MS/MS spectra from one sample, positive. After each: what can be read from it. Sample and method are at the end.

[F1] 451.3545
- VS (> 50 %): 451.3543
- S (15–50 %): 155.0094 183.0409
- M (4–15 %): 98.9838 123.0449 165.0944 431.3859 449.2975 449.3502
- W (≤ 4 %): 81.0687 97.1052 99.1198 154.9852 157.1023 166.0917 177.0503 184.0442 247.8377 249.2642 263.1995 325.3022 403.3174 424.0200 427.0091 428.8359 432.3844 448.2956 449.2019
Best ion formula, uncertain: C29H48NaO2+. This ion alone may not settle the call. tR 11.0 min.
Peaks:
81.0687 C6H9+
183.0409 C10H8NaO2+
263.1995 C17H27O2+ (C12H21Na lost)

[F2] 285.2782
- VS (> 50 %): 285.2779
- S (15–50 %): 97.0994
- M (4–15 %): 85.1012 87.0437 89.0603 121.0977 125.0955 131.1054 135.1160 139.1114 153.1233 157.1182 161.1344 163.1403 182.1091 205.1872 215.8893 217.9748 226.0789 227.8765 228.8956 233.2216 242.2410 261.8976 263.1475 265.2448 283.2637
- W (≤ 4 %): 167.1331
C18H37O2+; most likely C18H36O2 as [M+H]+. No structure assigned. tR 11.0 min.

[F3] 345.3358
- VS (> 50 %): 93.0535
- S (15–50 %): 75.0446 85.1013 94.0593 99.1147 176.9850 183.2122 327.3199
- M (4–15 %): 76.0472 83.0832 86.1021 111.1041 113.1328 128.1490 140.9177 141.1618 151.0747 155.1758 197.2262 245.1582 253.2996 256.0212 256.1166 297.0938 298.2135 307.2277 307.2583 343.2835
Likely the lipid MG O-18:0 (C21H44O3, [M+H]+). tR 11.0 min.
Peaks:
75.0446 C3H7O2+
85.1013 C6H13+
93.0535 C3H9O3+
113.1328 C8H17+
197.2262 C14H29+ (C7H16O3 lost)

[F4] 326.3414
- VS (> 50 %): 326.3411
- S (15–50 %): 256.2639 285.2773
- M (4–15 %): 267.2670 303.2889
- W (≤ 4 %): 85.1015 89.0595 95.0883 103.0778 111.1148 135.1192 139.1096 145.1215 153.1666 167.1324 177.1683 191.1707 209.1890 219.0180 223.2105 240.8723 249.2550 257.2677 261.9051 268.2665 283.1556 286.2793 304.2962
Best ion formula, uncertain: C21H44NO+. tR 11.0 min.

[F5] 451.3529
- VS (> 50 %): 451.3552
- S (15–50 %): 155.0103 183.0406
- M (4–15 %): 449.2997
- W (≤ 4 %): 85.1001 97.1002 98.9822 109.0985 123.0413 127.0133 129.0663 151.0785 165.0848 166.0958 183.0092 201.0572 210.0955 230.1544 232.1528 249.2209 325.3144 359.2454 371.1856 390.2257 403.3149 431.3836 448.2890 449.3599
Best ion formula, uncertain: C29H48NaO2+. This ion alone may not settle the call. tR 11.0 min.
Peaks:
85.1001 C6H13+
97.1002 C7H13+
123.0413 C5H8NaO2+
183.0406 C10H8NaO2+
249.2209 C17H29O+
451.3552 C29H48NaO2+ precursor

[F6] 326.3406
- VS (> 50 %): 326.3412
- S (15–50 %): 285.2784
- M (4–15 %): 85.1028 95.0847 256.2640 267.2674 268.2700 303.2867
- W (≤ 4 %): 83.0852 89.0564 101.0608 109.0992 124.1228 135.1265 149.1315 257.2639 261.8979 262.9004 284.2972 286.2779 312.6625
Composition C21H44NO+; not identified further. This scan alone may not settle the call. tR 11.0 min.

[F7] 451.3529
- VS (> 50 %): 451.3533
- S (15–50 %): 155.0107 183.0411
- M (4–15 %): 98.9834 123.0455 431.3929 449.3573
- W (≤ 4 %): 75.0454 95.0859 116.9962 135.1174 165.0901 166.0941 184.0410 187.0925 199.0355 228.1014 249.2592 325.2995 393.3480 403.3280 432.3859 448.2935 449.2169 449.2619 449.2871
Best ion formula, uncertain: C29H48NaO2+. This ion alone may not settle the call. tR 11.0 min.
Peaks:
95.0859 C7H11+
135.1174 C10H15+
165.0901 C10H13O2+
183.0411 C10H8NaO2+
451.3533 C29H48NaO2+ precursor

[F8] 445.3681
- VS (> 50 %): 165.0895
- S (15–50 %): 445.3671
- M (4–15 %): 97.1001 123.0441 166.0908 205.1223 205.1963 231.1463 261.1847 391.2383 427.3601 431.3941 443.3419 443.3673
C29H49O3+; most likely C29H48O3 as [M+H]+. No structure assigned. tR 11.0 min.
Peaks:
97.1001 C7H13+
123.0441 C7H7O2+
165.0895 C10H13O2+
205.1223 C13H17O2+
261.1847 C17H25O2+ (C12H24O lost)
445.3671 C29H49O3+ precursor

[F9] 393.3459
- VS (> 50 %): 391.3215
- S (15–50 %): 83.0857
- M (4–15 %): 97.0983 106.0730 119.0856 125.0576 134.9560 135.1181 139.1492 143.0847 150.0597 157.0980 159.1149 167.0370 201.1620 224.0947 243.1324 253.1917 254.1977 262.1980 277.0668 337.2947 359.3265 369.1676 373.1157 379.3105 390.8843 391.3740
Low-mass fragments fit 119.0856 C9H11+, 83.0857 C6H11+. No formula scored well. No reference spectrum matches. tR 11.0 min.

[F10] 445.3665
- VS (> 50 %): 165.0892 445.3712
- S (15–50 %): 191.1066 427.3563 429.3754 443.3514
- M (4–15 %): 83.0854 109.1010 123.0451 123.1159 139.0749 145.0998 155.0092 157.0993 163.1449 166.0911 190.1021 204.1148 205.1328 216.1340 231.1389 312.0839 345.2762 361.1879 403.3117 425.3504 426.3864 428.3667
Losses from the precursor: H2O to 427.3563. Formula candidates: C29H49O3+ (score 0.95, explains 56%). Assuming C29H49O3+: fragments: 427.3563 C29H47O2+, 345.2762 C23H37O2+, 191.1066 C12H15O2+, 165.0892 C10H13O2+, 157.0993 C12H13+, 145.0998 C11H13+, 139.0749 C8H11O2+, 123.1159 C9H15+, 109.1010 C8H13+, 83.0854 C6H11+. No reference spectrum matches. tR 11.0 min.

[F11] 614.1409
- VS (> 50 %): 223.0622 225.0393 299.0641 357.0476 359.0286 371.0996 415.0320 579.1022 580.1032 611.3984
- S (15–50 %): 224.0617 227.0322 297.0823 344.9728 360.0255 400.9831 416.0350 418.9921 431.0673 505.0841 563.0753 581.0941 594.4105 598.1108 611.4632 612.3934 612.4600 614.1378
Losses from the precursor: H2O + NH3 to 579.1022. No formula scored well. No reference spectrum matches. tR 11.0 min.

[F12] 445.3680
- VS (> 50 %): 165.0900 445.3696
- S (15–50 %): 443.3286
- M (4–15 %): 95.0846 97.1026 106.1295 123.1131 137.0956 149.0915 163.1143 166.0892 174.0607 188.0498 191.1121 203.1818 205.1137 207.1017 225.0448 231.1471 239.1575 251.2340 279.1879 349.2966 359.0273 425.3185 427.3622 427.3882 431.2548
Low-mass fragments fit 95.0846 C7H11+. Formula candidates: C29H49O3+ (score 0.22, explains 28%). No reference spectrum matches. tR 11.1 min.

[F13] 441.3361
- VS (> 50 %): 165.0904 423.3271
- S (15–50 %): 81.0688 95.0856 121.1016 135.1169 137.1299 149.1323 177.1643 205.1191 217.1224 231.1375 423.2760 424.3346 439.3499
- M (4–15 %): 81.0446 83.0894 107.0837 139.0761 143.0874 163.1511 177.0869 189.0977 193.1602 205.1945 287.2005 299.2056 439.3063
Tentatively Vatiquinone, CC(C)=CCCC(C)=CCCC(C)=CCCC(C)(O)CCC1=C(C)C(=O)C(C)=C(C)C1=O (C29H44O3, [M+H]+). Likely class: Prenol lipids. tR 11.1 min.
Peaks:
81.0688 C6H9+
95.0856 C7H11+
121.1016 C9H13+
135.1169 C10H15+
149.1323 C11H17+
165.0904 C10H13O2+
205.1945 C15H25+
217.1224 C14H17O2+
231.1375 C15H19O2+
287.2005 C19H27O2+ (C10H18O lost)
424.3346 C29H44O2+•
Possible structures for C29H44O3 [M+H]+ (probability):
Vatiquinone, CC(C)=CCCC(C)=CCCC(C)=CCCC(C)(O)CCC1=C(C)C(=O)C(C)=C(C)C1=O: 0.65
13'-hydroxy-alpha-tocotrienol, CC(=CCCC(C)=CCCC(C)=CCCC1(C)CCc2c(C)c(O)c(C)c(C)c2O1)CO: 0.06
none of these: 0.29

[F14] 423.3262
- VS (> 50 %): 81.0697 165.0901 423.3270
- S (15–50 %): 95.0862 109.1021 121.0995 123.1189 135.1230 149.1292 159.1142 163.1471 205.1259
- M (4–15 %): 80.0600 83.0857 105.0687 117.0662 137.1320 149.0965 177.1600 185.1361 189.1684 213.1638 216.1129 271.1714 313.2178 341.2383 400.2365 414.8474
Best ion formula, uncertain: C29H43O2+. tR 11.1 min.
Peaks:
81.0697 C6H9+
83.0857 C6H11+
95.0862 C7H11+
105.0687 C8H9+
121.0995 C9H13+
137.1320 C10H17+
149.0965 C10H13O+
163.1471 C12H19+
165.0901 C10H13O2+
213.1638 C16H21+
216.1129 C14H16O2+•
423.3270 C29H43O2+ precursor
Possible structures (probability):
Vatiquinone, CC(C)=CCCC(C)=CCCC(C)=CCCC(C)(O)CCC1=C(C)C(=O)C(C)=C(C)C1=O as [M+H-H2O]+: 0.30
CC(C)=CCCC(C)=CC=CC(C)=CCCC1(C)CCc2c(C)c(O)c(C)c(C)c2O1 as [M+H]+: 0.25
none of these: 0.45

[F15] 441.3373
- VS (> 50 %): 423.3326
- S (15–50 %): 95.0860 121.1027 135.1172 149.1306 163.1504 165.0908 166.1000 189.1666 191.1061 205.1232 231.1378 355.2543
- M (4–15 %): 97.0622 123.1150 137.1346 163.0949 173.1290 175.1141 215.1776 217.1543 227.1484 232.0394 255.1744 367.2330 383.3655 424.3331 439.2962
Composition C29H45O3+; not identified further. This scan alone may not settle the call. tR 11.1 min.

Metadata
Source: Mus musculus
MS platform: Bruker impact HD (Q-TOF)
Preparation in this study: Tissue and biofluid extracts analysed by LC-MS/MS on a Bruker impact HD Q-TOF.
This injection: material: feces; time: embryonic day 17.5; treatment: saline (vehicle control)
Project: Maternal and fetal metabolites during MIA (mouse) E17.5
Keywords: Microbiome, pregnancy, fetomaternal
